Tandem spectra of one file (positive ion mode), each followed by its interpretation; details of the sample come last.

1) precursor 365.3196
69.0706:8[C5H9+] 81.0704:13[C6H9+] 83.0861:7[C6H11+] 95.0860:20[C7H11+] 97.1017:6[C7H13+] 109.1015:11[C8H13+] 123.1171:7[C9H15+] 157.1012:33[C12H13+] 159.1168:37[C12H15+] 365.3202:100[precursor]
Which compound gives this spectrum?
Best ion formula, uncertain: C27H41+. Confidence 0.78. Retention 1517 s.

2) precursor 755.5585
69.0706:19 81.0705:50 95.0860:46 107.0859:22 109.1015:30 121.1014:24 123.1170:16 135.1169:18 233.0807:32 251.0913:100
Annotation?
Ranked ion formulas (unconfirmed): C43H80O8P+ (score 0.72, explains 91%); C50H75O5+ (score 0.10, explains 91%). The first would be C43H79O8P as [M+H]+. Assuming C43H80O8P+: fragment formulas: 251.0913 C13H15O5+, 233.0807 C13H13O4+, 135.1169 C10H15+, 123.1170 C9H15+, 109.1015 C8H13+, 107.0859 C8H11+, 95.0860 C7H11+, 81.0705 C6H9+, 69.0706 C5H9+. Retention 1518 s.

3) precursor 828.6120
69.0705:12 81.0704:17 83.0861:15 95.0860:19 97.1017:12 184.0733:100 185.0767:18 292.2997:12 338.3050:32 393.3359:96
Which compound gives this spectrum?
Small ions: 97.1017 C7H13+, 95.0860 C7H11+, 83.0861 C6H11+, 81.0704 C6H9+, 69.0705 C5H9+. Retention 1518 s.

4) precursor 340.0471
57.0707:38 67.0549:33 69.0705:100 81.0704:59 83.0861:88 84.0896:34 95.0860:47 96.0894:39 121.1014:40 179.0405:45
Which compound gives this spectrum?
Small ions: 95.0860 C7H11+, 83.0861 C6H11+, 81.0704 C6H9+, 69.0705 C5H9+, 67.0549 C5H7+. Retention 1518 s.

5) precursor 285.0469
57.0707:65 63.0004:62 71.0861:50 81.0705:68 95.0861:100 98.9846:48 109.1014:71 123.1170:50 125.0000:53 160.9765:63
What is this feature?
Small ions: 81.0705 C6H9+, 71.0861 C5H11+. Retention 1518 s.

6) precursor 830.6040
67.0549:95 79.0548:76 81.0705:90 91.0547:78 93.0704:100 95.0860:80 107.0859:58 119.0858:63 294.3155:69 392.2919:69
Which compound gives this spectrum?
Small ions: 119.0858 C9H11+, 107.0859 C8H11+, 95.0860 C7H11+, 93.0704 C7H9+, 91.0547 C7H7+, 81.0705 C6H9+, 79.0548 C6H7+, 67.0549 C5H7+. Possible markers: 91.0547 (benzyl or tropylium). Retention 1521 s.

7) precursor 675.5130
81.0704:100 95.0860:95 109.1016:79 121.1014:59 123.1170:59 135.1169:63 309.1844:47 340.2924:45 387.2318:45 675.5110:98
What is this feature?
Small ions: 135.1169 C10H15+, 123.1170 C9H15+, 109.1016 C8H13+, 95.0860 C7H11+, 81.0704 C6H9+. Ranked ion formulas (unconfirmed): C40H71N2O4S+ (score 0.09, explains 96%). Retention 1521 s.

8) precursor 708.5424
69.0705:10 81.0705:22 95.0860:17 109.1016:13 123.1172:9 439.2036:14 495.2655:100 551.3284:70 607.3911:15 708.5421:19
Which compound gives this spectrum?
Small ions: 123.1172 C9H15+, 109.1016 C8H13+, 95.0860 C7H11+, 81.0705 C6H9+, 69.0705 C5H9+. Retention 1522 s.

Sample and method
Organism listed for the study: Bathymodiolus antarcticus|1684310
MS platform: Q Exactive
Preparation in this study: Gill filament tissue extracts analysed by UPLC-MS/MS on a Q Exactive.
Material: gill filament
Dataset: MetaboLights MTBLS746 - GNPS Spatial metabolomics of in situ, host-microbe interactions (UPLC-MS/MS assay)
